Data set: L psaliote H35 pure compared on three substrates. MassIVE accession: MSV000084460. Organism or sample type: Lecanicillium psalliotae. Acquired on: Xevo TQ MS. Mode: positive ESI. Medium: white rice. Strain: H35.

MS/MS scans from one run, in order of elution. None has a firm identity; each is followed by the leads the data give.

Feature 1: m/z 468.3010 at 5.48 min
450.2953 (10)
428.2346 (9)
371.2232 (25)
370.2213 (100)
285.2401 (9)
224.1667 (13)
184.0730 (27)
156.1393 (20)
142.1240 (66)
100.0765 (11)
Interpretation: Small ions: 156.1393 C9H18NO+, 100.0765 C5H10NO+.

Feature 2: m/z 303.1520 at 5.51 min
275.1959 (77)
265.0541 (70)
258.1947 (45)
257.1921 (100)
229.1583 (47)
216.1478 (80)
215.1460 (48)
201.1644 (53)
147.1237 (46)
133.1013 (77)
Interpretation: Small ions: 147.1237 C5H15N4O+, 133.1013 C10H13+.

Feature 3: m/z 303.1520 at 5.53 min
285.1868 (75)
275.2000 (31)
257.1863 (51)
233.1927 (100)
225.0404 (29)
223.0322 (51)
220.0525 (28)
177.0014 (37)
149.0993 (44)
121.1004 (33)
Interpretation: Not annotated.

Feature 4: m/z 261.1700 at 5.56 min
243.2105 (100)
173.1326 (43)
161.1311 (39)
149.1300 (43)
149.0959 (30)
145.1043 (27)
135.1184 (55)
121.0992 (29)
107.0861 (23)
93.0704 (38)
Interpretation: Best ion formula, uncertain: C13H25O5+. This spectrum alone may not be enough to confirm it.

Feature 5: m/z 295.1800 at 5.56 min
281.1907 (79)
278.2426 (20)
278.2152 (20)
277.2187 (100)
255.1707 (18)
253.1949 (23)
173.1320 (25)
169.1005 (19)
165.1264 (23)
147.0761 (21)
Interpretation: Small ions: 147.0761 C5H11N2O3+.

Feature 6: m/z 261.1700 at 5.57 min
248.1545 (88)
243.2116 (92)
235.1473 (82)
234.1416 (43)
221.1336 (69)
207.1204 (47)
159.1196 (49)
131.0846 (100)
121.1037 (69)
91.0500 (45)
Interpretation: Best ion formula, uncertain: C13H25O5+. This spectrum alone may not be enough to confirm it.

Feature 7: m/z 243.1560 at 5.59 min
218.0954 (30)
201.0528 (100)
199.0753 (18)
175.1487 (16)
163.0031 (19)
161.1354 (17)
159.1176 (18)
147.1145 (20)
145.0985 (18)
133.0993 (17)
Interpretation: Unknown.

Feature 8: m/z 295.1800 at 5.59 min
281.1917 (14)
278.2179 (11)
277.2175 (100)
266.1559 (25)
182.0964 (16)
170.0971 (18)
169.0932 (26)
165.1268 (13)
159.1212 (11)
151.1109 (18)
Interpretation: Small ions: 170.0971 C12H12N+.

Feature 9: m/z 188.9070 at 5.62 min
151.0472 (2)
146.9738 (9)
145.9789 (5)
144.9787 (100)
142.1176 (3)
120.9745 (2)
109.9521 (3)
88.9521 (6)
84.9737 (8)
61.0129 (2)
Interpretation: Reads as inorganic or metal-containing ion.

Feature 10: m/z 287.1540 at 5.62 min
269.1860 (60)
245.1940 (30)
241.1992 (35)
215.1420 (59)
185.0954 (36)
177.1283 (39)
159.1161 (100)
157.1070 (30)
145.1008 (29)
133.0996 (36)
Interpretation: Small ions: 145.1008 C11H13+.

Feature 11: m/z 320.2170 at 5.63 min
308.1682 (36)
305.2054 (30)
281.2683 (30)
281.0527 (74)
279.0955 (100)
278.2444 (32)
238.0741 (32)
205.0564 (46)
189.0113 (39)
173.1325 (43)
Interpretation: Small ions: 173.1325 C13H17+.

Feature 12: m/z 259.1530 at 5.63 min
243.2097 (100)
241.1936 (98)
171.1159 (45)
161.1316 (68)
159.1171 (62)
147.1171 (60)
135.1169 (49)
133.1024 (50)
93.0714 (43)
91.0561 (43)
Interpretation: Small ions: 159.1171 C12H15+, 147.1171 C11H15+, 135.1169 C10H15+.

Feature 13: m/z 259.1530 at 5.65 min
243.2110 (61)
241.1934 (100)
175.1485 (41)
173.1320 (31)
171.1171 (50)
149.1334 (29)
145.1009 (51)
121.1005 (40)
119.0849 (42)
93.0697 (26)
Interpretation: Small ions: 171.1171 C13H15+, 149.1334 C11H17+, 145.1009 C11H13+, 93.0697 C7H9+.

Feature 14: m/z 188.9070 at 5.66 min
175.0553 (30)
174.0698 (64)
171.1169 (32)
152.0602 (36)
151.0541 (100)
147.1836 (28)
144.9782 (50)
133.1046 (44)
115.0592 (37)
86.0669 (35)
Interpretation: Not annotated.

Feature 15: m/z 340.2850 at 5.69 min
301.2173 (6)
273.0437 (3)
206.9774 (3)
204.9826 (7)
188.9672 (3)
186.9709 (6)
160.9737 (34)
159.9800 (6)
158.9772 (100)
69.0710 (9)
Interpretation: Best ion formula, uncertain: C20H38NO3+. A better scan would help confirm this. Some main peaks are unassigned, so the spectrum may be mixed.

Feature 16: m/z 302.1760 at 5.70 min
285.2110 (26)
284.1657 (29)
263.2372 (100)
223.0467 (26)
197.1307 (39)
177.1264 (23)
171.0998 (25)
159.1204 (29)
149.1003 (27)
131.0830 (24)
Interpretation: The ion is C18H24NO3+. A better scan would help confirm this.

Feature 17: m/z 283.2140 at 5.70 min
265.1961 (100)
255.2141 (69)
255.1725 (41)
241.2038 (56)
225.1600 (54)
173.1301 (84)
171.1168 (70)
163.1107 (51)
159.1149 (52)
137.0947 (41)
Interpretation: Precursor loses C2H2O to 241.2038.

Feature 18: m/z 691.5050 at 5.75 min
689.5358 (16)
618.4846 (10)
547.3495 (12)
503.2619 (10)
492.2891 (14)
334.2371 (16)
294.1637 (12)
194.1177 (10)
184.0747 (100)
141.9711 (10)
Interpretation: Best ion formula, uncertain: C36H72N2O8P+. Class: Glycerophospholipids.
Fragment ions: 184.0747 = C5H15NO4P+; 194.1177 = C11H16NO2+; 334.2371 = C20H32NO3+; 547.3495 = C27H52N2O7P+; 618.4846 = C34H69NO6P+

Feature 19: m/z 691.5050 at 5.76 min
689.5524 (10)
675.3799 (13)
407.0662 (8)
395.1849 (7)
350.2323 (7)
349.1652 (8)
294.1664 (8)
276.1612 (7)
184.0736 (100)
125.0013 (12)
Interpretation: Best ion formula, uncertain: C36H72N2O8P+.
Fragment ions: 184.0736 = C5H15NO4P+; 276.1612 = C16H22NO3+; 350.2323 = C20H32NO4+; 395.1849 = C17H32O8P+

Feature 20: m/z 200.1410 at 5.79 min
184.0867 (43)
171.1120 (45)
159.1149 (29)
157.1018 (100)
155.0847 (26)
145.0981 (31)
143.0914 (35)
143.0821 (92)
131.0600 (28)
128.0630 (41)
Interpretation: Small ions: 143.0821 C6H11N2O2+.

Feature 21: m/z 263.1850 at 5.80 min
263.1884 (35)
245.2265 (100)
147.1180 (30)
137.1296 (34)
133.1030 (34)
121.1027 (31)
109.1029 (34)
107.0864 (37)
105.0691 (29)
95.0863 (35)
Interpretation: Small ions: 107.0864 C8H11+, 95.0863 C7H11+.

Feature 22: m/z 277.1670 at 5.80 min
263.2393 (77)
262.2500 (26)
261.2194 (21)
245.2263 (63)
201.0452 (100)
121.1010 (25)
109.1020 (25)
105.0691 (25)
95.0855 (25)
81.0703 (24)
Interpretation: Small ions: 121.1010 C9H13+, 109.1020 C8H13+, 95.0855 C7H11+, 81.0703 C6H9+.

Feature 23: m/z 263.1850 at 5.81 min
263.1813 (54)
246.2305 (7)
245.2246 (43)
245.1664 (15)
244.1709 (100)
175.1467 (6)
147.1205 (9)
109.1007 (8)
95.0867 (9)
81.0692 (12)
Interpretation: Unknown.

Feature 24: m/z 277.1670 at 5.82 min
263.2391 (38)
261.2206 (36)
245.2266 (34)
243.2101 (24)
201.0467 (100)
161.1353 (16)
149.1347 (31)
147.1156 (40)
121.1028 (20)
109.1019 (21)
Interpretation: Small ions: 109.1019 C8H13+.

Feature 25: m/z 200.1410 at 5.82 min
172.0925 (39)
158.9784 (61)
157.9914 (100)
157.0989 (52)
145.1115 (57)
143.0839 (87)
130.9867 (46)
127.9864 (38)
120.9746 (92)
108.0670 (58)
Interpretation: Unassigned.

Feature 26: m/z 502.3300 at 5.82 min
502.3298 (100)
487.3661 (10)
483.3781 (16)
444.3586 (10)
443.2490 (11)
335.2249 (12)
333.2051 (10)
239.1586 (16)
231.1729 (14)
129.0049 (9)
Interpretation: Best ion formula, uncertain: C26H49NO6P+. A better scan would help confirm this.

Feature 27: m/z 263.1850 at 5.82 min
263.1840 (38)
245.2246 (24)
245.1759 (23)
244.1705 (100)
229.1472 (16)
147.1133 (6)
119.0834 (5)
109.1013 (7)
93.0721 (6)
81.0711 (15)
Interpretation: No annotation.

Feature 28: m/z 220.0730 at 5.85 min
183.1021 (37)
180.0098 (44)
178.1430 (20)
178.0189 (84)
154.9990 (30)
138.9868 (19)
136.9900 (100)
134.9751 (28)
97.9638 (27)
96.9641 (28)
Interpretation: Unknown.

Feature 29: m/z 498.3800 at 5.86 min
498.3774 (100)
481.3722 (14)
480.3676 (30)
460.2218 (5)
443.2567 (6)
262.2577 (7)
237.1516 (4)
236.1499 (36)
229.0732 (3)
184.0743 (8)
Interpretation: C28H52NO6+; most likely C28H51NO6 as [M+H]+. No structure assigned.
Fragment ions: 184.0743 = C9H12O4+•; 236.1499 = C10H22NO5+; 480.3676 = C28H50NO5+; 498.3774 = C28H52NO6+ (precursor)

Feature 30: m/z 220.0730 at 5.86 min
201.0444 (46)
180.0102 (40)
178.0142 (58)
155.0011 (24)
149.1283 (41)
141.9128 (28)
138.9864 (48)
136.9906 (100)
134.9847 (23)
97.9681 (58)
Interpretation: Unknown.

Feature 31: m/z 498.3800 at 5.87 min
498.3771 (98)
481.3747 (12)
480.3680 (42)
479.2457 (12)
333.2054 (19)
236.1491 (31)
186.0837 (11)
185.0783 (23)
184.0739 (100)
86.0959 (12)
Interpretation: Precursor loses H2O to 480.3680. Small ions: 86.0959 C5H12N+.

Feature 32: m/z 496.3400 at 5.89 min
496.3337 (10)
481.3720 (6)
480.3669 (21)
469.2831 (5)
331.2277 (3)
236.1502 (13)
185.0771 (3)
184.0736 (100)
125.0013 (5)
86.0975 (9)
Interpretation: The ion is C24H51NO7P+. Class: Glycerophospholipids. A better scan would help confirm this.
Fragment ions: 86.0975 = C5H12N+; 184.0736 = C5H15NO4P+

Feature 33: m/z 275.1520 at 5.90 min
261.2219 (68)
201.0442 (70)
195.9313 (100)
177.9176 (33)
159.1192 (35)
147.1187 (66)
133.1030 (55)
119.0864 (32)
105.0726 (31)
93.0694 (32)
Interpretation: Small ions: 119.0864 C9H11+, 93.0694 C7H9+.

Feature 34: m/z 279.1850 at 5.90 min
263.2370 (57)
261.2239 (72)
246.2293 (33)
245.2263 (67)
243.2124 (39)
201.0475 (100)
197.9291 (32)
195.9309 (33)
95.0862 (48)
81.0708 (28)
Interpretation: Small ions: 95.0862 C7H11+, 81.0708 C6H9+.
